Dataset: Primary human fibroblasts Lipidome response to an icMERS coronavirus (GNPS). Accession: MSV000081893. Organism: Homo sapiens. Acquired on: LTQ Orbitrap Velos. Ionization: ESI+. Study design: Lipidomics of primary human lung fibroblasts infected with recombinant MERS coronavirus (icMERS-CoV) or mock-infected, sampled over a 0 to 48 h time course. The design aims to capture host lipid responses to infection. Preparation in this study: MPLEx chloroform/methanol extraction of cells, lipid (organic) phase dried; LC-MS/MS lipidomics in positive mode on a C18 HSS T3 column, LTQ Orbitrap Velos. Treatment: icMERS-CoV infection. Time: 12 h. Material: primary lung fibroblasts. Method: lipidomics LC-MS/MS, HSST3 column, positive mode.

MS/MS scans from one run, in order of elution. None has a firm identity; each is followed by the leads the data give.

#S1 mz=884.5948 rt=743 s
m/z 117.091 (56) (C6H13O2+), m/z 121.065 (199) (C8H9O+),
m/z 131.070 (122) (C6H11O3+), m/z 133.086 (999) (C6H13O3+),
m/z 147.080 (208) (C10H11O+), m/z 149.096 (87) (C10H13O+),
m/z 163.112 (39), m/z 165.091 (185) (C10H13O2+),
m/z 167.106 (25), m/z 175.096 (74) (C8H15O4+),
m/z 177.112 (231) (C8H17O4+), m/z 191.106 (66) (C12H15O2+),
m/z 193.122 (41) (C12H17O2+), m/z 209.117 (53) (C12H17O3+),
m/z 211.132 (41) (C12H19O3+), m/z 221.138 (32),
m/z 233.189 (588) (C16H25O+), m/z 259.205 (78) (C18H27O+),
m/z 275.236 (40) (C19H31O+), m/z 277.216 (763) (C18H29O2+),
m/z 303.232 (29), m/z 321.242 (38)
Call: Ion C44H86NO16+, likely [M+NH4]+ of C44H82O16; structure open. Estimated probability 0.72.
Structure candidates for C44H82O16 [M+NH4]+, most likely first: CC(C)(C)CC(C)(C)c1ccc(OCCOCCOCCOCCOCCOCCOCCOCCOCCOCCOCCOCCOCCOCCOCCO)cc1 (0.31); CCCCCCCCc1ccc(OCCOCCOCCOCCOCCOCCOCCOCCOCCOCCOCCOCCOCCOCCOCCO)cc1 (0.12); not listed (0.57)

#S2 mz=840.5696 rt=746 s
m/z 117.091 (48) (C6H13O2+), m/z 121.065 (205) (C8H9O+),
m/z 131.070 (112) (C6H11O3+), m/z 133.086 (999) (C6H13O3+),
m/z 147.080 (191) (C10H11O+), m/z 149.096 (88) (C10H13O+),
m/z 163.111 (38), m/z 165.091 (198) (C10H13O2+),
m/z 167.106 (30), m/z 175.096 (71) (C8H15O4+),
m/z 177.112 (230) (C8H17O4+), m/z 191.106 (61) (C12H15O2+),
m/z 193.122 (36), m/z 207.998 (25),
m/z 209.117 (57) (C12H17O3+), m/z 211.132 (33),
m/z 233.189 (639) (C16H25O+), m/z 247.205 (25),
m/z 259.205 (79) (C18H27O+), m/z 275.237 (41) (C19H31O+),
m/z 277.216 (781) (C18H29O2+), m/z 321.242 (42) (C20H33O3+)
Call: [M+NH4]+ of C42H78O15; a weak lead is Triton X-100.14, CC(C)(C)CC(C)(C)c1ccc(OCCOCCOCCOCCOCCOCCOCCOCCOCCOCCOCCOCCOCCOCCO)cc1 or something close to it. Estimated probability 0.51.
Structure candidates for C42H78O15 [M+NH4]+, most likely first: Triton X-100.14, CC(C)(C)CC(C)(C)c1ccc(OCCOCCOCCOCCOCCOCCOCCOCCOCCOCCOCCOCCOCCOCCO)cc1 (0.35); CCCCCCCCc1ccc(OCCOCCOCCOCCOCCOCCOCCOCCOCCOCCOCCOCCOCCOCCO)cc1 (0.15); not listed (0.50)

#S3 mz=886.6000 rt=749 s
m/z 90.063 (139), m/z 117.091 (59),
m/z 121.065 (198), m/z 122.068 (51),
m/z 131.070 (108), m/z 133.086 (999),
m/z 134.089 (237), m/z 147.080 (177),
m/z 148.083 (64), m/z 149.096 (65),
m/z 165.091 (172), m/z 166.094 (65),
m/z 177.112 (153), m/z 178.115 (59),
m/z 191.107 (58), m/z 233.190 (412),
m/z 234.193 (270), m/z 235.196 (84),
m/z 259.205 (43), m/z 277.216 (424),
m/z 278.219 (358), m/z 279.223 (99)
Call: Ion formula probably C44H86NO16+. The selected precursor is its M+2 isotope peak. Estimated probability 0.62.

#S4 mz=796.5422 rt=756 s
m/z 117.091 (38), m/z 119.049 (34),
m/z 121.065 (428) (C8H9O+), m/z 131.070 (88) (C6H11O3+),
m/z 133.086 (929) (C6H13O3+), m/z 135.080 (55) (C9H11O+),
m/z 147.080 (356) (C10H11O+), m/z 149.096 (134) (C10H13O+),
m/z 163.112 (67) (C11H15O+), m/z 165.091 (238) (C10H13O2+),
m/z 175.096 (37), m/z 177.112 (135) (C8H17O4+),
m/z 177.127 (59) (C12H17O+), m/z 191.106 (52) (C12H15O2+),
m/z 193.122 (39), m/z 209.117 (47) (C12H17O3+),
m/z 233.190 (999) (C16H25O+), m/z 234.193 (36),
m/z 259.205 (59) (C18H27O+), m/z 275.237 (37),
m/z 277.216 (734) (C18H29O2+), m/z 278.219 (33)
Call: [M+NH4]+ of C40H74O14; a weak lead is Triton X-100.13, CC(C)(C)CC(C)(C)c1ccc(OCCOCCOCCOCCOCCOCCOCCOCCOCCOCCOCCOCCOCCO)cc1 or something close to it. Estimated probability 0.51.
Structure candidates for C40H74O14 [M+NH4]+, most likely first: Triton X-100.13, CC(C)(C)CC(C)(C)c1ccc(OCCOCCOCCOCCOCCOCCOCCOCCOCCOCCOCCOCCOCCO)cc1 (0.36); CCCCCCCCc1ccc(OCCOCCOCCOCCOCCOCCOCCOCCOCCOCCOCCOCCOCCO)cc1 (0.13); not listed (0.51)

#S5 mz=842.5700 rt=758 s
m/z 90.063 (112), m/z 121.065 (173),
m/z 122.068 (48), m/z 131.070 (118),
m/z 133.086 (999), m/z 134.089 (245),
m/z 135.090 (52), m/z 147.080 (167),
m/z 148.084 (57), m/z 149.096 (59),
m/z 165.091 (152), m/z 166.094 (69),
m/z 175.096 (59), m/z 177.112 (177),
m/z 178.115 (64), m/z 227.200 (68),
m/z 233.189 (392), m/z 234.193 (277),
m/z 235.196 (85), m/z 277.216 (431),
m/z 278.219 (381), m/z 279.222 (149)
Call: Ion formula probably C42H82NO15+. The selected precursor is its M+2 isotope peak. Estimated probability 0.63.

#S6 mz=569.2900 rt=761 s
m/z 135.025 (359), m/z 148.992 (27),
m/z 159.078 (42), m/z 173.032 (74),
m/z 191.170 (34), m/z 265.113 (256),
m/z 283.120 (115), m/z 285.133 (903) (C14H21O6+),
m/z 285.896 (25), m/z 325.182 (999) (C21H25O3+),
m/z 326.005 (25), m/z 327.183 (468) (C17H27O6+),
m/z 457.255 (105), m/z 475.334 (39),
m/z 486.432 (41), m/z 551.518 (72)
Call: [M+H]+ of C36H40O6; a weak lead is CC(C)(c1ccc(O)cc1)c1ccc(OCC(O)COc2ccc(C(C)(C)c3ccc(OCC4CO4)cc3)cc2)cc1 or something close to it. Class: Benzene and substituted derivatives. This scan alone may not settle the call. Estimated probability 0.50.
Structure candidates for C36H40O6 [M+H]+, most likely first: CC1(C)c2ccc(cc2)OCC(O)COc2ccc(cc2)C(C)(C)c2ccc(cc2)OCC(O)COc2ccc1cc2 (0.22); CC(C)(c1ccc(O)cc1)c1ccc(OCC(O)COc2ccc(C(C)(C)c3ccc(OCC4CO4)cc3)cc2)cc1 (0.18); not listed (0.60)

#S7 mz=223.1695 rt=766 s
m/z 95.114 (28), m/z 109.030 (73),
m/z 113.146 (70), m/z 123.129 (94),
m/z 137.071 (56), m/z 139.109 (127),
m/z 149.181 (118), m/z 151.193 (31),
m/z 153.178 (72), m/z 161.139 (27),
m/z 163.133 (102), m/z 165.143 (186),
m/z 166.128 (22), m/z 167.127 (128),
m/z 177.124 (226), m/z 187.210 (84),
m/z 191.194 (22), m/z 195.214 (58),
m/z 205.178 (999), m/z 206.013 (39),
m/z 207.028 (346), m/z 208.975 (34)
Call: Ion formula probably C14H23O2+. This scan alone may not settle the call. Some main peaks are unassigned, so the spectrum may be mixed.

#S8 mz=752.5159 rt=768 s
m/z 117.091 (31), m/z 121.065 (188) (C8H9O+),
m/z 131.070 (105) (C6H11O3+), m/z 133.086 (999) (C6H13O3+),
m/z 147.080 (152) (C10H11O+), m/z 149.096 (65) (C10H13O+),
m/z 163.112 (31), m/z 165.091 (221) (C10H13O2+),
m/z 167.106 (37), m/z 175.096 (58) (C8H15O4+),
m/z 177.112 (233) (C8H17O4+), m/z 191.106 (60) (C12H15O2+),
m/z 193.122 (38), m/z 209.117 (71) (C12H17O3+),
m/z 211.133 (37), m/z 221.138 (33),
m/z 233.190 (519) (C16H25O+), m/z 259.205 (81) (C18H27O+),
m/z 275.237 (36), m/z 277.216 (784) (C18H29O2+),
m/z 303.232 (28), m/z 321.242 (57) (C20H33O3+)
Call: [M+NH4]+ of C38H70O13; a weak lead is CC(C)(C)CC(C)(C)c1ccc(OCCOCCOCCOCCOCCOCCOCCOCCOCCOCCOCCOCCO)cc1 or something close to it. Estimated probability 0.51.
Structure candidates for C38H70O13 [M+NH4]+, most likely first: CC(C)(C)CC(C)(C)c1ccc(OCCOCCOCCOCCOCCOCCOCCOCCOCCOCCOCCOCCO)cc1 (0.32); CCCCCCCCc1ccc(OCCOCCOCCOCCOCCOCCOCCOCCOCCOCCOCCOCCO)cc1 (0.17); not listed (0.51)

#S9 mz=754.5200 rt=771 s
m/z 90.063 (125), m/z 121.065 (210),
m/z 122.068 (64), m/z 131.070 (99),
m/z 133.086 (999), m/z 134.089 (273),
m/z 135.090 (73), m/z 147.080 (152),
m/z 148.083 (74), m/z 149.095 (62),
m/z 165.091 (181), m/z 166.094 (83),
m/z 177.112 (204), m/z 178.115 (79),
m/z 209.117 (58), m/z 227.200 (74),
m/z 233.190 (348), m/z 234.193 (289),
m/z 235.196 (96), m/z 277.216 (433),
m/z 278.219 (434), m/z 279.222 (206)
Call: Ion C38H74NO13+, likely [M+NH4]+ of C38H70O13; structure open. The selected precursor is its M+2 isotope peak. Estimated probability 0.79.

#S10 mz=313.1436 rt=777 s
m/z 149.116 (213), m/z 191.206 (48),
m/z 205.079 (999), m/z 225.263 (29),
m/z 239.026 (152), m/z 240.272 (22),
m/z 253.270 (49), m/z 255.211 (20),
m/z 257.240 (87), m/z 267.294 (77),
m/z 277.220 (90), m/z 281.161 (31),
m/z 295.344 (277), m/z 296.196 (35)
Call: The ion is C19H21O4+. This scan alone may not settle the call. Some main peaks are unassigned, so the spectrum may be mixed.

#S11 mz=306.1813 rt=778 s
m/z 127.112 (45) (C8H15O+), m/z 205.168 (30),
m/z 221.251 (34), m/z 222.124 (707) (C11H16N3O2+),
m/z 223.119 (999), m/z 224.060 (46),
m/z 249.252 (43), m/z 250.183 (136),
m/z 259.248 (38), m/z 260.272 (46),
m/z 274.328 (29), m/z 278.231 (85),
m/z 287.197 (181), m/z 288.247 (517),
m/z 289.290 (184), m/z 291.334 (48)
Call: Ion formula probably C16H24N3O3+. This scan alone may not settle the call. Estimated probability 0.71.

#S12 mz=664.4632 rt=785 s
m/z 121.065 (229) (C8H9O+), m/z 131.070 (82) (C6H11O3+),
m/z 133.086 (999) (C6H13O3+), m/z 147.080 (165) (C10H11O+),
m/z 149.096 (61) (C10H13O+), m/z 163.112 (34),
m/z 165.091 (280) (C10H13O2+), m/z 167.107 (42) (C10H15O2+),
m/z 175.097 (50) (C8H15O4+), m/z 177.112 (258) (C8H17O4+),
m/z 191.107 (63) (C12H15O2+), m/z 209.117 (101) (C12H17O3+),
m/z 211.133 (37), m/z 221.138 (39),
m/z 233.190 (531) (C16H25O+), m/z 234.193 (46),
m/z 259.206 (81) (C18H27O+), m/z 277.216 (843) (C18H29O2+),
m/z 278.219 (89), m/z 321.242 (66) (C20H33O3+),
m/z 563.370 (52), m/z 581.382 (43)
Call: [M+NH4]+ of C34H62O11; a weak lead is Oxtoxynol-10, CC(C)(C)CC(C)(C)c1ccc(OCCOCCOCCOCCOCCOCCOCCOCCOCCOCCO)cc1 or something close to it. Class: Benzene and substituted derivatives. Estimated probability 0.51.
Structure candidates for C34H62O11 [M+NH4]+, most likely first: Oxtoxynol-10, CC(C)(C)CC(C)(C)c1ccc(OCCOCCOCCOCCOCCOCCOCCOCCOCCOCCO)cc1 (0.32); CCCCCCCCc1ccc(OCCOCCOCCOCCOCCOCCOCCOCCOCCOCCO)cc1 (0.09); CCCCCC(C)(C)c1ccc(OCCOCCOCCOCCOCCOCCOCCOCCOCCOCCO)cc1 (0.03); not listed (0.56)

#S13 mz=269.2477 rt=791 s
m/z 91.054 (368) (C7H7+), m/z 95.086 (314) (C7H11+),
m/z 97.101 (155) (C7H13+), m/z 109.101 (999) (C8H13+),
m/z 111.117 (291) (C8H15+), m/z 119.086 (243) (C9H11+),
m/z 121.101 (214) (C9H13+), m/z 123.117 (857) (C9H15+),
m/z 127.112 (349) (C8H15O+), m/z 135.117 (217) (C10H15+),
m/z 137.132 (556) (C10H17+), m/z 147.080 (541),
m/z 149.060 (192), m/z 149.132 (351),
m/z 151.148 (242) (C11H19+), m/z 163.148 (344),
m/z 177.164 (190), m/z 191.106 (234),
m/z 191.179 (482) (C14H23+), m/z 233.226 (363) (C17H29+),
m/z 251.200 (201), m/z 269.247 (247) (C17H33O2+ (precursor))
Call: Ion formula probably C17H33O2+. Estimated probability 0.74.

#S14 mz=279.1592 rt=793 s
m/z 95.086 (149) (C7H11+), m/z 107.085 (58) (C8H11+),
m/z 109.101 (177) (C8H13+), m/z 121.101 (109) (C9H13+),
m/z 123.080 (56) (C8H11O+), m/z 123.117 (122) (C9H15+),
m/z 125.096 (49) (C8H13O+), m/z 133.101 (49) (C10H13+),
m/z 135.117 (92) (C10H15+), m/z 137.096 (108) (C9H13O+),
m/z 137.132 (46) (C10H17+), m/z 149.023 (999) (C8H5O3+),
m/z 149.133 (48) (C11H17+), m/z 151.111 (47) (C10H15O+),
m/z 151.148 (46) (C11H19+), m/z 161.132 (43) (C12H17+),
m/z 163.111 (43) (C11H15O+), m/z 177.127 (50) (C12H17O+),
m/z 221.190 (51), m/z 243.210 (53),
m/z 261.185 (44), m/z 261.221 (163)
Call: Ion C16H23O4+, likely [M+H]+ of C16H22O4; structure open. Class: Benzene and substituted derivatives. Estimated probability 0.97.
Structure candidates for C16H22O4 [M+H]+, most likely first: Dibutyl phthalate, CCCCOC(=O)c1ccccc1C(=O)OCCCC (0.20); Diisobutyl phthalate, CC(C)COC(=O)c1ccccc1C(=O)OCC(C)C (0.11); MEHP, CCCCC(CC)COC(=O)c1ccccc1C(=O)O (0.06); Octyl hydrogen phthalate, CCCCCCCCOC(=O)c1ccccc1C(=O)O (0.04); not listed (0.59)

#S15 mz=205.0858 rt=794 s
m/z 107.049 (216) (C7H7O+), m/z 107.085 (239) (C8H11+),
m/z 109.101 (195), m/z 121.028 (119) (C7H5O2+),
m/z 121.101 (523) (C9H13+), m/z 123.117 (160),
m/z 131.085 (115) (C10H11+), m/z 135.080 (584) (C9H11O+),
m/z 135.117 (559), m/z 149.059 (999) (C9H9O2+),
m/z 149.096 (329) (C10H13O+), m/z 149.132 (599),
m/z 159.080 (182) (C11H11O+), m/z 159.116 (126),
m/z 163.075 (112) (C10H11O2+), m/z 163.111 (216),
m/z 163.148 (237), m/z 177.055 (151) (C10H9O3+),
m/z 177.091 (785) (C11H13O2+), m/z 177.127 (839),
m/z 187.112 (221), m/z 205.087 (780) (C12H13O3+ (precursor))
Call: Ion formula probably C12H13O3+. Estimated probability 0.62.
Structure candidates for C12H14O4 [M+H-H2O]+, most likely first: 4-(4-ethoxyphenyl)-4-oxobutanoic acid, CCOc1ccc(C(=O)CCC(=O)O)cc1 (0.17); not listed (0.83)

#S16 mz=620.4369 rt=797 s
m/z 121.065 (223) (C8H9O+), m/z 131.070 (70) (C6H11O3+),
m/z 133.086 (999) (C6H13O3+), m/z 147.080 (131) (C10H11O+),
m/z 149.096 (43) (C10H13O+), m/z 163.111 (29),
m/z 165.091 (298) (C10H13O2+), m/z 167.106 (35),
m/z 175.096 (39), m/z 177.112 (277) (C8H17O4+),
m/z 191.106 (67) (C12H15O2+), m/z 193.122 (26),
m/z 209.117 (126) (C12H17O3+), m/z 211.132 (35),
m/z 221.138 (44) (C10H21O5+), m/z 233.190 (438) (C16H25O+),
m/z 259.205 (74) (C18H27O+), m/z 275.237 (29),
m/z 277.216 (809) (C18H29O2+), m/z 321.242 (94) (C20H33O3+),
m/z 491.285 (53) (C24H43O10+), m/z 603.409 (43) (C32H59O10+)
Call: [M+NH4]+ of C32H58O10; a weak lead is CCCCCCCCc1ccc(OCCOCCOCCOCCOCCOCCOCCOCCOCCO)cc1 or something close to it. Class: Benzene and substituted derivatives. Estimated probability 0.52.
Structure candidates for C32H58O10 [M+NH4]+, most likely first: Igepal CA, CC(C)(C)CC(C)(C)c1ccc(OCCOCCOCCOCCOCCOCCOCCOCCOCCO)cc1 (0.30); CCCCCCCCc1ccc(OCCOCCOCCOCCOCCOCCOCCOCCOCCO)cc1 (0.14); not listed (0.56)

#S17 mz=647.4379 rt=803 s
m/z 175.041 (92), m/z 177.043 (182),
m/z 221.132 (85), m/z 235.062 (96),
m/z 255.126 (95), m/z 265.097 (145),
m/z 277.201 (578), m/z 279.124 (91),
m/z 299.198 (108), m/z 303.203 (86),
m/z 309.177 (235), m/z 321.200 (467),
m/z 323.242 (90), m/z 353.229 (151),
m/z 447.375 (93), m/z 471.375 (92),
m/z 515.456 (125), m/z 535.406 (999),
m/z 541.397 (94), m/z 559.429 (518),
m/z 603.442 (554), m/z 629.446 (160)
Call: The ion is C34H63O11+. This scan alone may not settle the call.

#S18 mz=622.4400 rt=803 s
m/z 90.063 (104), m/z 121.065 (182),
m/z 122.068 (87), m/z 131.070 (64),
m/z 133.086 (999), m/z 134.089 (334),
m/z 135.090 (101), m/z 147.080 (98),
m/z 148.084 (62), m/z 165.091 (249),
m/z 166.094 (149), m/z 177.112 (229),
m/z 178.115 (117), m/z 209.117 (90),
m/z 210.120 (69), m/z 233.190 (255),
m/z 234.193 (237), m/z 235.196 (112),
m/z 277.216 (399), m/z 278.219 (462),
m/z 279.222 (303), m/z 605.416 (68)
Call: Ion C32H62NO10+, likely [M+NH4]+ of C32H58O10; structure open. The selected precursor is its M+2 isotope peak. Estimated probability 0.72.

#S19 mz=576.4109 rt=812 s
m/z 121.065 (247) (C8H9O+), m/z 131.070 (52) (C6H11O3+),
m/z 133.086 (999) (C6H13O3+), m/z 147.080 (122) (C10H11O+),
m/z 149.096 (42) (C10H13O+), m/z 165.091 (372) (C10H13O2+),
m/z 167.106 (34), m/z 177.112 (289) (C8H17O4+),
m/z 191.106 (58) (C12H15O2+), m/z 209.117 (162) (C12H17O3+),
m/z 211.132 (32), m/z 221.138 (51) (C10H21O5+),
m/z 233.190 (392) (C16H25O+), m/z 235.132 (29),
m/z 259.205 (63) (C18H27O+), m/z 277.216 (823) (C18H29O2+),
m/z 303.232 (28), m/z 321.242 (102),
m/z 359.206 (30), m/z 403.232 (26),
m/z 447.258 (143) (C22H39O9+), m/z 559.383 (87) (C30H55O9+)
Call: [M+NH4]+ of C30H54O9; a weak lead is Anapoe-X-114, CC(C)(C)CC(C)(C)c1ccc(OCCOCCOCCOCCOCCOCCOCCOCCO)cc1 or something close to it. Class: Benzene and substituted derivatives. Estimated probability 0.52.
Structure candidates for C30H54O9 [M+NH4]+, most likely first: Anapoe-X-114, CC(C)(C)CC(C)(C)c1ccc(OCCOCCOCCOCCOCCOCCOCCOCCO)cc1 (0.36); not listed (0.64)

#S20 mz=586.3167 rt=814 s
m/z 107.049 (38), m/z 133.065 (149) (C9H9O+),
m/z 135.080 (999) (C9H11O+), m/z 173.096 (115) (C12H13O+),
m/z 191.106 (67) (C12H15O2+), m/z 285.148 (447) (C18H21O3+),
m/z 325.179 (453) (C21H25O3+), m/z 419.221 (86) (C27H31O4+),
m/z 457.238 (22), m/z 569.289 (606) (C36H41O6+)
Call: [M+NH4]+ of C36H40O6; a weak lead is CC(C)(c1ccc(O)cc1)c1ccc(OCC(O)COc2ccc(C(C)(C)c3ccc(OCC4CO4)cc3)cc2)cc1 or something close to it. Class: Benzene and substituted derivatives. Estimated probability 0.50.
Structure candidates for C36H40O6 [M+NH4]+, most likely first: CC(C)(c1ccc(O)cc1)c1ccc(OCC(O)COc2ccc(C(C)(C)c3ccc(OCC4CO4)cc3)cc2)cc1 (0.22); CC1(C)c2ccc(cc2)OCC(O)COc2ccc(cc2)C(C)(C)c2ccc(cc2)OCC(O)COc2ccc1cc2 (0.22); not listed (0.56)

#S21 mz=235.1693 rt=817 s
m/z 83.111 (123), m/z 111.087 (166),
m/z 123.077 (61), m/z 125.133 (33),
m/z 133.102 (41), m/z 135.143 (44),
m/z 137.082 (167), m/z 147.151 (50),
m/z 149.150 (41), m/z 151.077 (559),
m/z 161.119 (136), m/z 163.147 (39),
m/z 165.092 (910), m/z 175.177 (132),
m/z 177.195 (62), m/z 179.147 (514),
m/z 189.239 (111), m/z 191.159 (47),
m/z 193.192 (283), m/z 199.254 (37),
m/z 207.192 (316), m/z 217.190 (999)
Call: Ion formula probably C15H23O2+. Some main peaks are unassigned, so the spectrum may be mixed.

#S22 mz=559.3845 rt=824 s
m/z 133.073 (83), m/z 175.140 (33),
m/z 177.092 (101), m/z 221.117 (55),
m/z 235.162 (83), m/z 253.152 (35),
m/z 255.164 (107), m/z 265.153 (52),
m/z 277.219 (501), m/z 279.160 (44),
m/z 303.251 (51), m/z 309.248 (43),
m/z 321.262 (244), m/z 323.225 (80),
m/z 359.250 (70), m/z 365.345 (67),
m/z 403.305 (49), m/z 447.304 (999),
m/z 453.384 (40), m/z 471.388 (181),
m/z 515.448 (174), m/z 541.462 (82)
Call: The ion is C30H55O9+. This scan alone may not settle the call. Some main peaks are unassigned, so the spectrum may be mixed.
